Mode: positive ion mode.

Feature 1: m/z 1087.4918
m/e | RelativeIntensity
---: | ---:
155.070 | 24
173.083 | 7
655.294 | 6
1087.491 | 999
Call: Best ion formula, uncertain: C50H80NaO24+. This ion alone may not settle the call. Estimated probability 0.83. RT 6.2 min.
Annotated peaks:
1087.491: C50H80NaO24+ precursor
173.083: C8H13O4+

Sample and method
Sample origin: Homo sapiens
Acquired on: Q Exactive
Preparation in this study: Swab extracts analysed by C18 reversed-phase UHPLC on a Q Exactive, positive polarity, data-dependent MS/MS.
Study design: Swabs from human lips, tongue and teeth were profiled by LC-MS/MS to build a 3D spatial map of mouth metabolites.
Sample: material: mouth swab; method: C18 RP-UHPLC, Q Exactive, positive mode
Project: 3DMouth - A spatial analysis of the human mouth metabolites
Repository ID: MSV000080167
